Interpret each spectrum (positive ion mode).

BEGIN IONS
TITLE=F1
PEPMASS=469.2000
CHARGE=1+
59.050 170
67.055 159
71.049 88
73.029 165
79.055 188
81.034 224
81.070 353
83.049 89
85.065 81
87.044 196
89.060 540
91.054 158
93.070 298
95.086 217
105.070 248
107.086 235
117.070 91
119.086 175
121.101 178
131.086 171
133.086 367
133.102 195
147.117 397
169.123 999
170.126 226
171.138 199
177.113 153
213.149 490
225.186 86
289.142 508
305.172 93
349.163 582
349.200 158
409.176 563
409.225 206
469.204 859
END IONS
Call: By mass alone: 147.117 C11H15+, 131.086 C10H11+, 121.101 C9H13+, 119.086 C9H11+, 117.070 C9H9+, 107.086 C8H11+, 105.070 C8H9+, 95.086 C7H11+, 93.070 C7H9+, 91.054 C7H7+, 89.060 C4H9O2+, 87.044 C4H7O2+, 81.070 C6H9+, 79.055 C6H7+, 73.029 C3H5O2+, 67.055 C5H7+, 59.050 C3H7O+. Commonly read as 91.054 (benzyl or tropylium), 89.060 (polyethylene glycol unit), though other structures fit. Ranked ion formulas (unconfirmed): C23H34O8P+ (score 0.29, explains 96%). Retention time: 293 s.

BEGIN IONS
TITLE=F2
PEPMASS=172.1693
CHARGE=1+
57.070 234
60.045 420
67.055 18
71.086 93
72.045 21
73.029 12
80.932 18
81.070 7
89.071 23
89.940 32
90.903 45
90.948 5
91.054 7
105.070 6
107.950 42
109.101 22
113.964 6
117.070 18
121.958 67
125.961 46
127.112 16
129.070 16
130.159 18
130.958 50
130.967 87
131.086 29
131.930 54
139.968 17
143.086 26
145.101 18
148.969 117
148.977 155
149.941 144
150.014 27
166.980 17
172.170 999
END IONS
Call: Ion C10H22NO+, likely [M+H]+ of C10H21NO; structure open. Retention time: 294 s.

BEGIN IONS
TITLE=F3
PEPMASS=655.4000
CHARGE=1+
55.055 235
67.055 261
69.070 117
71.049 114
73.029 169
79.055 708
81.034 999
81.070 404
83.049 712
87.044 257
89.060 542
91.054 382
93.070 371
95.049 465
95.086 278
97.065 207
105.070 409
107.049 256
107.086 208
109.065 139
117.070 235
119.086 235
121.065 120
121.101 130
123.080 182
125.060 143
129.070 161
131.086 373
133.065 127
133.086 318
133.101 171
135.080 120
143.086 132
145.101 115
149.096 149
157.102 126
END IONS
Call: By mass alone: 157.102 C12H13+, 145.101 C11H13+, 143.086 C11H11+, 131.086 C10H11+, 129.070 C10H9+, 121.101 C9H13+, 119.086 C9H11+, 117.070 C9H9+, 107.086 C8H11+, 105.070 C8H9+, 95.086 C7H11+, 93.070 C7H9+, 91.054 C7H7+, 89.060 C4H9O2+, 87.044 C4H7O2+, 81.070 C6H9+, 79.055 C6H7+, 73.029 C3H5O2+, 69.070 C5H9+, 67.055 C5H7+, 55.055 C4H7+. Commonly read as 91.054 (benzyl or tropylium), 89.060 (polyethylene glycol unit), though other structures fit. Retention time: 294 s.

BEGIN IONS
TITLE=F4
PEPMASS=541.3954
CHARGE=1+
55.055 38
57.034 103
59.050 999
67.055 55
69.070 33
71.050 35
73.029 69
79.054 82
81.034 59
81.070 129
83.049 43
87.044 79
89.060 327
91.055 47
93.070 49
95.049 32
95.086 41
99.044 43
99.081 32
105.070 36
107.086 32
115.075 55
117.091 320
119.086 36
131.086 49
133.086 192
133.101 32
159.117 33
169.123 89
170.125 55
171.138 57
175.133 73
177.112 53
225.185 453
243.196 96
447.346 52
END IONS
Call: Likely PPG (9), CC(O)COC(C)COC(C)COC(C)COC(C)COC(C)COC(C)COC(C)COC(C)CO or a close isomer (C27H56O10, [M+H]+). Likely class: Organooxygen compounds. Retention time: 295 s.
Chance of each structure for C27H56O10 [M+H]+: PPG (9), CC(O)COC(C)COC(C)COC(C)COC(C)COC(C)COC(C)COC(C)COC(C)CO, p=42% | other, p=58%
Peak formulas, by exact mass: m/z 243.196 C14H27O3+ | m/z 225.185 C14H25O2+ | m/z 175.133 C9H19O3+ | m/z 171.138 C10H19O2+ | m/z 169.123 C10H17O2+ | m/z 131.086 C10H11+ | m/z 117.091 C6H13O2+ | m/z 115.075 C6H11O2+ | m/z 99.044 C5H7O2+ | m/z 95.086 C7H11+ | m/z 93.070 C7H9+ | m/z 91.055 C7H7+ | m/z 89.060 C4H9O2+ | m/z 87.044 C4H7O2+ | m/z 83.049 C5H7O+ | m/z 81.070 C6H9+ | m/z 81.034 C5H5O+ | m/z 79.054 C6H7+ | m/z 73.029 C3H5O2+ | m/z 67.055 C5H7+ | m/z 59.050 C3H7O+ | m/z 57.034 C3H5O+

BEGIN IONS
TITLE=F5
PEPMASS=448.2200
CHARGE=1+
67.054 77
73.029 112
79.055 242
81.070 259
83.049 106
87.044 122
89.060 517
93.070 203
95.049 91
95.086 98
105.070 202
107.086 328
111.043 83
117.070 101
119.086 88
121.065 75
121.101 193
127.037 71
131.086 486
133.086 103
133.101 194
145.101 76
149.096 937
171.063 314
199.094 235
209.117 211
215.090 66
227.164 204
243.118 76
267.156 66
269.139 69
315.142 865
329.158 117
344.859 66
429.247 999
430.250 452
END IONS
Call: By mass alone: 145.101 C11H13+, 131.086 C10H11+, 121.101 C9H13+, 119.086 C9H11+, 117.070 C9H9+, 107.086 C8H11+, 105.070 C8H9+, 95.086 C7H11+, 93.070 C7H9+, 89.060 C4H9O2+, 87.044 C4H7O2+, 81.070 C6H9+, 79.055 C6H7+, 73.029 C3H5O2+, 67.054 C5H7+. Commonly read as 89.060 (polyethylene glycol unit), though other structures fit. Retention time: 296 s.

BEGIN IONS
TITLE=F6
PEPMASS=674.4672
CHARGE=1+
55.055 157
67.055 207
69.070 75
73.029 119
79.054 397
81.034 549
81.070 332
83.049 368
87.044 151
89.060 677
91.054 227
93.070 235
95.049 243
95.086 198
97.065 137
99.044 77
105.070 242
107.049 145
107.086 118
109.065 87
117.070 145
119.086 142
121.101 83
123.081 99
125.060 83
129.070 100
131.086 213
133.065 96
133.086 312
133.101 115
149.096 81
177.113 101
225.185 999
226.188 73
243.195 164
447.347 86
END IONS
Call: By mass alone: 131.086 C10H11+, 129.070 C10H9+, 121.101 C9H13+, 119.086 C9H11+, 117.070 C9H9+, 107.086 C8H11+, 105.070 C8H9+, 95.086 C7H11+, 93.070 C7H9+, 91.054 C7H7+, 89.060 C4H9O2+, 87.044 C4H7O2+, 81.070 C6H9+, 79.054 C6H7+, 73.029 C3H5O2+, 69.070 C5H9+, 67.055 C5H7+, 55.055 C4H7+. Commonly read as 91.054 (benzyl or tropylium), 89.060 (polyethylene glycol unit), though other structures fit. Retention time: 298 s.

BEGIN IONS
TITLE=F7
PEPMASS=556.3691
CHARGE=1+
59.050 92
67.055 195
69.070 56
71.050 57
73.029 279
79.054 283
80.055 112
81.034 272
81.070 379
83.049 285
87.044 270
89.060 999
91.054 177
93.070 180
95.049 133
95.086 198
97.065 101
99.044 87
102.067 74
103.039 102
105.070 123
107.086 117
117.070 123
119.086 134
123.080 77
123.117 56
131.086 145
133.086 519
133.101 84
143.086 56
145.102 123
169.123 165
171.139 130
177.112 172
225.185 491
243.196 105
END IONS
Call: By mass alone: 171.139 C10H19O2+, 169.123 C10H17O2+, 145.102 C11H13+, 143.086 C11H11+, 131.086 C10H11+, 123.117 C9H15+, 119.086 C9H11+, 117.070 C9H9+, 107.086 C8H11+, 105.070 C8H9+, 103.039 C4H7O3+, 95.086 C7H11+, 93.070 C7H9+, 91.054 C7H7+, 89.060 C4H9O2+, 87.044 C4H7O2+, 81.070 C6H9+, 79.054 C6H7+, 73.029 C3H5O2+, 69.070 C5H9+, 67.055 C5H7+, 59.050 C3H7O+. Commonly read as 91.054 (benzyl or tropylium), 89.060 (polyethylene glycol unit), though other structures fit. Ranked ion formulas (unconfirmed): C26H54NO11+ (score 0.20, explains 100%). Retention time: 298 s.

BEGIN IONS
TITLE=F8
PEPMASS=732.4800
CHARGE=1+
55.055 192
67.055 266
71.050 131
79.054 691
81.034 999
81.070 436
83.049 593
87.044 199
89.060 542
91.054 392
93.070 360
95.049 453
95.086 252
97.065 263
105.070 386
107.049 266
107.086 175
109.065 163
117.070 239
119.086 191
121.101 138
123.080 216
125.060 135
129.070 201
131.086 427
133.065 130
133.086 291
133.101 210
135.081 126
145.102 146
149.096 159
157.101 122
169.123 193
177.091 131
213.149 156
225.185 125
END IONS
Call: By mass alone: 157.101 C12H13+, 145.102 C11H13+, 135.081 C9H11O+, 131.086 C10H11+, 129.070 C10H9+, 121.101 C9H13+, 119.086 C9H11+, 117.070 C9H9+, 107.086 C8H11+, 105.070 C8H9+, 95.086 C7H11+, 93.070 C7H9+, 91.054 C7H7+, 89.060 C4H9O2+, 87.044 C4H7O2+, 81.070 C6H9+, 79.054 C6H7+, 71.050 C4H7O+, 67.055 C5H7+, 55.055 C4H7+. Commonly read as 91.054 (benzyl or tropylium), 89.060 (polyethylene glycol unit), though other structures fit. Ranked ion formulas (unconfirmed): C38H71NO10P+ (score 0.34, explains 100%). Retention time: 301 s.

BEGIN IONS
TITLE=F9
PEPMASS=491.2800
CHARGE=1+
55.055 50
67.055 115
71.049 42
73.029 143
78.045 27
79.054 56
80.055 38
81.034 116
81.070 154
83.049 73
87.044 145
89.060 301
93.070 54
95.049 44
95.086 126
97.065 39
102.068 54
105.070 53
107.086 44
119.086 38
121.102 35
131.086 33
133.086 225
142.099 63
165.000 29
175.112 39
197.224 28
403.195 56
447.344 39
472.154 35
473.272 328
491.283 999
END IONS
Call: Precursor loses H2O to 473.272. By mass alone: 131.086 C10H11+, 121.102 C9H13+, 119.086 C9H11+, 107.086 C8H11+, 105.070 C8H9+, 95.086 C7H11+, 93.070 C7H9+, 89.060 C4H9O2+, 87.044 C4H7O2+, 81.070 C6H9+, 79.054 C6H7+, 73.029 C3H5O2+, 67.055 C5H7+, 55.055 C4H7+. Commonly read as 89.060 (polyethylene glycol unit), though other structures fit. Retention time: 301 s.

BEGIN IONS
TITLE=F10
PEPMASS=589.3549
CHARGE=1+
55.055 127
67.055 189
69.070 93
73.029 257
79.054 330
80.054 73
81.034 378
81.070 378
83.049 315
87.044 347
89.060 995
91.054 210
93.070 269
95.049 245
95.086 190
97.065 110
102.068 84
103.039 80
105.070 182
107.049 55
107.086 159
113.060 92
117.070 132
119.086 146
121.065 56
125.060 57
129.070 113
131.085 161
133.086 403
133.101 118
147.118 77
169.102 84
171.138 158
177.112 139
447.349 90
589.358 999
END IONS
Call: By mass alone: 169.102 C13H13+, 147.118 C11H15+, 131.085 C10H11+, 129.070 C10H9+, 119.086 C9H11+, 117.070 C9H9+, 107.086 C8H11+, 105.070 C8H9+, 103.039 C4H7O3+, 95.086 C7H11+, 93.070 C7H9+, 91.054 C7H7+, 89.060 C4H9O2+, 87.044 C4H7O2+, 81.070 C6H9+, 79.054 C6H7+, 73.029 C3H5O2+, 69.070 C5H9+, 67.055 C5H7+, 55.055 C4H7+. Commonly read as 91.054 (benzyl or tropylium), 89.060 (polyethylene glycol unit), though other structures fit. Ranked ion formulas (unconfirmed): C30H53O11+ (score 0.14, explains 100%). Retention time: 302 s.

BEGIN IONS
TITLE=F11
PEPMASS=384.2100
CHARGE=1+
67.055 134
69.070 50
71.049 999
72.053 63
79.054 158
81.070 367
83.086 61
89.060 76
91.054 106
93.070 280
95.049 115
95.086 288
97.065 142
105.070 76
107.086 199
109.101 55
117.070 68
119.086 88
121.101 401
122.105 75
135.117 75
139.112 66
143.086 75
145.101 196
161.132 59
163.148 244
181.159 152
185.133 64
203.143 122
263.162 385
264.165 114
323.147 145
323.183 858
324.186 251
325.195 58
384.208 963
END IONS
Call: By mass alone: 163.148 C12H19+, 161.132 C12H17+, 145.101 C11H13+, 143.086 C11H11+, 135.117 C10H15+, 121.101 C9H13+, 119.086 C9H11+, 117.070 C9H9+, 109.101 C8H13+, 107.086 C8H11+, 105.070 C8H9+, 95.086 C7H11+, 93.070 C7H9+, 91.054 C7H7+, 89.060 C4H9O2+, 83.086 C6H11+, 81.070 C6H9+, 79.054 C6H7+, 69.070 C5H9+, 67.055 C5H7+. Retention time: 302 s.

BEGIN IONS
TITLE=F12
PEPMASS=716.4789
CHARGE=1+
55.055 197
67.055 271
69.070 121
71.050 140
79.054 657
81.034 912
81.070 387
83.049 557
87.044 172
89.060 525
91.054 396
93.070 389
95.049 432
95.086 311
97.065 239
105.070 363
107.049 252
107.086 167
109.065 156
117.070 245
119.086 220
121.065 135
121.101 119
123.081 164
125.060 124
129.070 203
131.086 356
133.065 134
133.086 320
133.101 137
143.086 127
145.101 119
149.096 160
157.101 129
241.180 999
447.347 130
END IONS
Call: By mass alone: 157.101 C12H13+, 145.101 C11H13+, 143.086 C11H11+, 131.086 C10H11+, 129.070 C10H9+, 121.101 C9H13+, 119.086 C9H11+, 117.070 C9H9+, 107.086 C8H11+, 105.070 C8H9+, 95.086 C7H11+, 93.070 C7H9+, 91.054 C7H7+, 89.060 C4H9O2+, 87.044 C4H7O2+, 81.070 C6H9+, 79.054 C6H7+, 71.050 C4H7O+, 69.070 C5H9+, 67.055 C5H7+, 55.055 C4H7+. Commonly read as 91.054 (benzyl or tropylium), 89.060 (polyethylene glycol unit), though other structures fit. Retention time: 305 s.

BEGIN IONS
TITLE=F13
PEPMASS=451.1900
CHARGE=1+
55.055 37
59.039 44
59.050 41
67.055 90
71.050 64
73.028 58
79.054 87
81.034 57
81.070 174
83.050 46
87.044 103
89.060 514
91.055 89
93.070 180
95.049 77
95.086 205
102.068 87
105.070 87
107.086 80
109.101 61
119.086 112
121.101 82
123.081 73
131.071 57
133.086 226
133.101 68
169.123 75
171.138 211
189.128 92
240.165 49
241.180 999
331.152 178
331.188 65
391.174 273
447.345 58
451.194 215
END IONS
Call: By mass alone: 131.071 C6H11O3+, 121.101 C9H13+, 119.086 C9H11+, 109.101 C8H13+, 107.086 C8H11+, 105.070 C8H9+, 95.086 C7H11+, 93.070 C7H9+, 91.055 C7H7+, 89.060 C4H9O2+, 87.044 C4H7O2+, 81.070 C6H9+, 79.054 C6H7+, 73.028 C3H5O2+, 71.050 C4H7O+, 67.055 C5H7+. Commonly read as 89.060 (polyethylene glycol unit), though other structures fit. Ranked ion formulas (unconfirmed): C18H31N2O11+ (score 0.14, explains 100%). Retention time: 306 s.

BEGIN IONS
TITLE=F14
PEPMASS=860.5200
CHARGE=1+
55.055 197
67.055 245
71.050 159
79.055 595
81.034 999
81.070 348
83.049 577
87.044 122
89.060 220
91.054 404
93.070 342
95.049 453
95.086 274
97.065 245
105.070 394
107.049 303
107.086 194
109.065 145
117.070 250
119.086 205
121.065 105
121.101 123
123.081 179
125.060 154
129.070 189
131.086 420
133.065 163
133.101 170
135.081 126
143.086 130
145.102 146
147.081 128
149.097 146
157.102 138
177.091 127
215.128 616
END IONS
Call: By mass alone: 157.102 C12H13+, 145.102 C11H13+, 143.086 C11H11+, 131.086 C10H11+, 129.070 C10H9+, 121.101 C9H13+, 119.086 C9H11+, 117.070 C9H9+, 107.086 C8H11+, 105.070 C8H9+, 95.086 C7H11+, 93.070 C7H9+, 91.054 C7H7+, 89.060 C4H9O2+, 87.044 C4H7O2+, 81.070 C6H9+, 79.055 C6H7+, 67.055 C5H7+, 55.055 C4H7+. Commonly read as 91.054 (benzyl or tropylium), 89.060 (polyethylene glycol unit), though other structures fit. Retention time: 307 s.

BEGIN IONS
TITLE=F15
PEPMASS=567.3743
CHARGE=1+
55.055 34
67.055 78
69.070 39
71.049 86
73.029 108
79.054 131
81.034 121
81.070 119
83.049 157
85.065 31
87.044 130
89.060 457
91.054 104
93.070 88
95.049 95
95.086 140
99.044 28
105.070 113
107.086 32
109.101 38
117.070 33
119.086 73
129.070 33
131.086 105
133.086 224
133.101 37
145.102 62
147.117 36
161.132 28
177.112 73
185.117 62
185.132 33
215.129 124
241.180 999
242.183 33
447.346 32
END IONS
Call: Tentative composition C28H55O11+. Retention time: 308 s.
Peak formulas, by exact mass: m/z 241.180 C14H25O3+ | m/z 215.129 C11H19O4+ | m/z 185.117 C10H17O3+ | m/z 145.102 C11H13+ | m/z 131.086 C10H11+ | m/z 119.086 C9H11+ | m/z 105.070 C8H9+ | m/z 95.086 C7H11+ | m/z 95.049 C6H7O+ | m/z 93.070 C7H9+ | m/z 91.054 C7H7+ | m/z 89.060 C4H9O2+ | m/z 87.044 C4H7O2+ | m/z 83.049 C5H7O+ | m/z 81.070 C6H9+ | m/z 81.034 C5H5O+ | m/z 79.054 C6H7+ | m/z 73.029 C3H5O2+ | m/z 71.049 C4H7O+ | m/z 67.055 C5H7+

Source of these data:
Acquired on: Q Exactive
Method: C18 RP-UHPLC Q Exactive positive
Run type: blank
Dataset: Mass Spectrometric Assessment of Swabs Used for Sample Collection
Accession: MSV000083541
